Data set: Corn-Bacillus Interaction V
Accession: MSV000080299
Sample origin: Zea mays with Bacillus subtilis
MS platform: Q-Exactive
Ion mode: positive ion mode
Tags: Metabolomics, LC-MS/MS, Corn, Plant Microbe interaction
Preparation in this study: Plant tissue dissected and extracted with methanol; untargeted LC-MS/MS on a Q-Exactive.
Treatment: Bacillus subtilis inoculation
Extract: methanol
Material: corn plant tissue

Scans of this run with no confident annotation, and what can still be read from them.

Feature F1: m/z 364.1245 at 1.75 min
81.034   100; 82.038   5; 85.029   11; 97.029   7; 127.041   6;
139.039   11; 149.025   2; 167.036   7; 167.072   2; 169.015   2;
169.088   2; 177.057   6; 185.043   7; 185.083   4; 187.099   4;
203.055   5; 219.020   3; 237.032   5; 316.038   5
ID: Ion C14H22NO10+, likely [M+NH4]+ of C14H18O10; structure open.
Ranked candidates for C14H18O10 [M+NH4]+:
  O=C(O)CC(=O)OCC1OC(OCc2ccco2)C(O)C(O)C1O (in silico): 16%
  not listed: 84%
Peak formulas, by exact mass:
  81.034: C5H5O+
  85.029: C4H5O2+
  139.039: C7H7O3+
  185.043: C8H9O5+
  203.055: C8H11O6+

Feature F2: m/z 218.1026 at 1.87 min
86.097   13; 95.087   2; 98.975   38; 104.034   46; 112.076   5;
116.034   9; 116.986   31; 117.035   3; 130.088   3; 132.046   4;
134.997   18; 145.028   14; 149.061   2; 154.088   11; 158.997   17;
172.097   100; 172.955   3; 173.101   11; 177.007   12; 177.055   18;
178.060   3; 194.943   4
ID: Ion C9H16NO5+, likely [M+H]+ of C9H15NO5; structure open. Some main peaks are unassigned, so the spectrum may be mixed.

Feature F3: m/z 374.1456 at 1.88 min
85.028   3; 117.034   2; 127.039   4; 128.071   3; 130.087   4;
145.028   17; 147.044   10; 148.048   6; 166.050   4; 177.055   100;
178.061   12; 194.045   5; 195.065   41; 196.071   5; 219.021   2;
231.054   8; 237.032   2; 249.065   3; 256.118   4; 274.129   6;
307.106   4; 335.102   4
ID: [M+NH4]+ of C16H20O9; a weak lead is COc1cc(C=CC(=O)O)ccc1OC1OC(CO)C(O)C(O)C1O or something close to it. Likely class: Organooxygen compounds.
Ranked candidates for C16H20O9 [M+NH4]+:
  COc1cc(C=CC(=O)O)ccc1OC1OC(CO)C(O)C(O)C1O: 57%
  Feruloyl Hexoside, COc1cc(C=CC(=O)OC2OC(CO)C(O)C(O)C2O)ccc1O: 12%
  not listed: 31%
Peak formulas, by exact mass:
  145.028: C9H5O2+
  147.044: C9H7O2+
  177.055: C10H9O3+
  194.045: C9H8NO4+
  195.065: C10H11O4+
  274.129: C12H20NO6+

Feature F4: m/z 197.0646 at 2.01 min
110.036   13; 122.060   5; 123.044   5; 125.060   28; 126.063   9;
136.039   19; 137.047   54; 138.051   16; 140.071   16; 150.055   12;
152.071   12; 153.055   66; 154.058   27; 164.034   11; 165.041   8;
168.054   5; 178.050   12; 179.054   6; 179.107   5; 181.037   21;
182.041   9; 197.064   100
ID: Ion C9H10NO4+, likely [M+H]+ of C9H9NO4; structure open. What was isolated is the M+1 isotope of that ion.

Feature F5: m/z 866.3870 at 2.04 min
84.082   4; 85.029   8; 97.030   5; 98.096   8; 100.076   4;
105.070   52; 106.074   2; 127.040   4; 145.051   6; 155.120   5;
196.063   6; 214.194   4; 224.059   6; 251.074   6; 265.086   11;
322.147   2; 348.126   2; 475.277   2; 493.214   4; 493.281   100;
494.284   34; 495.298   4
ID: By mass alone: 105.070 C8H9+, 98.096 C6H12N+, 85.029 C4H5O2+.

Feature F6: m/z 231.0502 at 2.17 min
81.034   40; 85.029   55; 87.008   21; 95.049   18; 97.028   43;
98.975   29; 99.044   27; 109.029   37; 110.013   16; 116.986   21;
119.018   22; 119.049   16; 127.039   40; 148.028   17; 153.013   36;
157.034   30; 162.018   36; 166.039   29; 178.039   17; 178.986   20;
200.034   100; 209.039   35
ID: Composition C9H11O7+; not identified further. A better scan would help confirm this. Some main peaks are unassigned, so the spectrum may be mixed.

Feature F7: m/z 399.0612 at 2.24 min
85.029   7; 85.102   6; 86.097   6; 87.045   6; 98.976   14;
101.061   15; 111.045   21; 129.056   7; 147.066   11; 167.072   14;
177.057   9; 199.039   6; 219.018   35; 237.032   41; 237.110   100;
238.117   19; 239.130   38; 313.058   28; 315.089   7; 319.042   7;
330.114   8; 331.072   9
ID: Tentative composition C16H17Cl2N4O4+.
Peak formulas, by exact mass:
  85.029: C4H5O2+
  85.102: C6H13+
  86.097: C5H12N+
  87.045: C4H7O2+
  98.976: C2H5Cl2+
  101.061: C5H9O2+
  147.066: C7H7N4+
  167.072: C12H9N+•
  237.032: C12H10ClO3+
  237.110: C11H15N3O3+•
  239.130: C14H15N4+

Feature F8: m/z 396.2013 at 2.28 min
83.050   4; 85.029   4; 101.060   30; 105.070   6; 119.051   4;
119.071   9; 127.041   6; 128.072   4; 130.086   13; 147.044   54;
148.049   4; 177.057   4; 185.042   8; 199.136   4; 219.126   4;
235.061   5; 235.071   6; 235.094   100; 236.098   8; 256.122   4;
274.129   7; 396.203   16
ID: By mass alone: 119.071 C5H11O3+, 105.070 C8H9+, 101.060 C5H9O2+.

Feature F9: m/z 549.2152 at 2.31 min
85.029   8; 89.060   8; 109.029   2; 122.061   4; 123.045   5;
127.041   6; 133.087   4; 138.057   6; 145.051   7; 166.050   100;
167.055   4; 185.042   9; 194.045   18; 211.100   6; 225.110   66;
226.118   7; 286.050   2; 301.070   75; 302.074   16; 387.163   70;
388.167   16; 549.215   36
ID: Losses from the precursor: C6H10O5 to 387.163, C12H20O10 to 225.110. By mass alone: 89.060 C4H9O2+, 85.029 C4H5O2+.

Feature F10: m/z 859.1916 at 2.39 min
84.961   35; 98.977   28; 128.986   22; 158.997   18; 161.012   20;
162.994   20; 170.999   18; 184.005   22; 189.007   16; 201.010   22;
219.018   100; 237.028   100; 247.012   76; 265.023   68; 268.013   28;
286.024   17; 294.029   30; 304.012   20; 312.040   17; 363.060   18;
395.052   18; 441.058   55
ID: Tentative composition C34H39N2O24+. This ion alone may not settle the call.
Peak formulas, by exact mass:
  312.040: C5H14NO14+
  363.060: C19H11N2O6+
  395.052: C19H11N2O8+

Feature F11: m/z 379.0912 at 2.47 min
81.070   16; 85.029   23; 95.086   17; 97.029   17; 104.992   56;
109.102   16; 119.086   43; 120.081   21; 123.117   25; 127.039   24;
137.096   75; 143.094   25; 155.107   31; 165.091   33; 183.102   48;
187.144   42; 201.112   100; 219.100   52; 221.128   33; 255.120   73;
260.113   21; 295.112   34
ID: By mass alone: 155.107 C9H15O2+, 123.117 C9H15+, 120.081 C8H10N+, 119.086 C9H11+, 109.102 C8H13+, 97.029 C5H5O2+, 95.086 C7H11+, 85.029 C4H5O2+, 81.070 C6H9+. Tentative formulas, best first: C12H19N4O8S+, score 0.08.

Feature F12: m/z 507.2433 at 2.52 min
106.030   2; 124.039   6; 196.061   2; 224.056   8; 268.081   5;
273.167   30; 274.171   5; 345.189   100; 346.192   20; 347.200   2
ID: Ion C21H40NaO12+, likely [M+Na]+ of C21H40O12; structure open.
Peak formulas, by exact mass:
  273.167: C12H26NaO5+
  345.189: C15H30NaO7+

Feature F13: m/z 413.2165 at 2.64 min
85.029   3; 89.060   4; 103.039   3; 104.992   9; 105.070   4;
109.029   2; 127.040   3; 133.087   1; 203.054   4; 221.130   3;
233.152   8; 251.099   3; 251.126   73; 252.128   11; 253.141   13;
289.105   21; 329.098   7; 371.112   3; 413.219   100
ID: Losses from the precursor: C6H12O6 to 233.152. By mass alone: 105.070 C8H9+, 89.060 C4H9O2+.

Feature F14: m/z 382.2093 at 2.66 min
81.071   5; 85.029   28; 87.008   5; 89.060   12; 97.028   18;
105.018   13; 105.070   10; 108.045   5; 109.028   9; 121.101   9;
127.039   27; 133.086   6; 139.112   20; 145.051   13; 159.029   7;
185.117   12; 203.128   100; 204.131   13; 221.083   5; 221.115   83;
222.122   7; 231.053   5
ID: By mass alone: 133.086 C6H13O3+, 121.101 C9H13+, 105.070 C8H9+, 105.018 C3H5O4+, 89.060 C4H9O2+, 87.008 C3H3O3+, 85.029 C4H5O2+.

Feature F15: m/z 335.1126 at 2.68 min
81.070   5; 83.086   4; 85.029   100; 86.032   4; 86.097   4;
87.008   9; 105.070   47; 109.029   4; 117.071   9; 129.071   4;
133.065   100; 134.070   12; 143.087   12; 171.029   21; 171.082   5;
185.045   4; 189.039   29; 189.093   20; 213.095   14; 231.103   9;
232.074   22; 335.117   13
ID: Tentative composition C17H19O7+. This ion alone may not settle the call.
Peak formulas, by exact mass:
  81.070: C6H9+
  83.086: C6H11+
  85.029: C4H5O2+
  87.008: C3H3O3+
  105.070: C8H9+
  133.065: C9H9O+
  171.029: C7H7O5+
  185.045: C8H9O5+
  189.039: C7H9O6+
  231.103: C14H15O3+
  232.074: C13H12O4+•
  335.117: precursor

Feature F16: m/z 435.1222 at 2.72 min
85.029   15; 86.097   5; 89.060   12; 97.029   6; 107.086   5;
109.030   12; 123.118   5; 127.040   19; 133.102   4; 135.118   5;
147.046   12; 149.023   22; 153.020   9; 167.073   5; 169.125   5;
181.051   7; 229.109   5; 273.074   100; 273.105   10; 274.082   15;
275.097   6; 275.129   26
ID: By mass alone: 135.118 C10H15+, 97.029 C5H5O2+, 89.060 C4H9O2+, 86.097 C5H12N+, 85.029 C4H5O2+.

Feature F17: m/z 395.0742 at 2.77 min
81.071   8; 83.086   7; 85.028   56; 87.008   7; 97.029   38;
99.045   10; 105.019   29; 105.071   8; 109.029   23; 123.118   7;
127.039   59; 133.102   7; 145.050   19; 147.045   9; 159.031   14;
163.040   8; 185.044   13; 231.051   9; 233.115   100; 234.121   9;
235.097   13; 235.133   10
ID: Tentative composition C21H15O8+. A better scan would help confirm this.

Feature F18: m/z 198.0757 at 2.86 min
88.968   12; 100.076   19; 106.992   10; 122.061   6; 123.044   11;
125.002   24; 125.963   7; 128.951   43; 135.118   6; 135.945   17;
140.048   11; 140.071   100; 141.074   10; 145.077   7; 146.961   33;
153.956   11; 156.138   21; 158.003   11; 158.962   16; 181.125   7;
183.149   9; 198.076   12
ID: Tentative composition C9H12NO4+. The call may need more than this one scan. Some main peaks are unassigned, so the spectrum may be mixed.

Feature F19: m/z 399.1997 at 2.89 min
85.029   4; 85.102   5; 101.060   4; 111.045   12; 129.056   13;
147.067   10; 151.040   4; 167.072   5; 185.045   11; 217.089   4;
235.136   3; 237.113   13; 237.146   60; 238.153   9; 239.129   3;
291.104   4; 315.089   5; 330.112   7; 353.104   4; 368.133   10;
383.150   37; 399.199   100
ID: Tentative composition C18H32NaO8+.

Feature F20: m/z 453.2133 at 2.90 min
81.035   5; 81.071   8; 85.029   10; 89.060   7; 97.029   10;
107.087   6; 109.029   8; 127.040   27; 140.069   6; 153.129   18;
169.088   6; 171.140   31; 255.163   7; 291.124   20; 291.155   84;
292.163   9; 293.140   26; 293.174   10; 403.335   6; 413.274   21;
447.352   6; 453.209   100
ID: Ion C21H34NaO9+, likely [M+Na]+ of C21H34O9; structure open.
Peak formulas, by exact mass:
  81.071: C6H9+
  85.029: C4H5O2+
  89.060: C4H9O2+
  97.029: C5H5O2+
  107.087: C8H11+
  291.155: C15H24NaO4+
  293.140: C16H21O5+
  293.174: C17H25O4+
  453.209: precursor

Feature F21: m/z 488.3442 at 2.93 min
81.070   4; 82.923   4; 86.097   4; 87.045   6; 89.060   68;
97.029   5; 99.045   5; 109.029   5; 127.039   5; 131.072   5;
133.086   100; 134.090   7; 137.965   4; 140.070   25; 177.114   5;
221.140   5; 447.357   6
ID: Composition C22H50NO10+; not identified further. Likely class: Organooxygen compounds. A better scan would help confirm this.
Peak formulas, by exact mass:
  81.070: C6H9+
  87.045: C4H7O2+
  89.060: C4H9O2+
  99.045: C5H7O2+
  109.029: C6H5O2+
  127.039: C6H7O3+
  133.086: C6H13O3+

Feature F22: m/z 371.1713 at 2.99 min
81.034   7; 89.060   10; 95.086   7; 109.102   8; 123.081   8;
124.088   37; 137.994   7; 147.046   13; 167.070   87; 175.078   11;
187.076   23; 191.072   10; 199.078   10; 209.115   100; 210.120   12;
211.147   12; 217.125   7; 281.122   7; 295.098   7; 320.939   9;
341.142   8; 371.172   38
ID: By mass alone: 123.081 C8H11O+, 109.102 C8H13+, 95.086 C7H11+, 89.060 C4H9O2+, 81.034 C5H5O+.
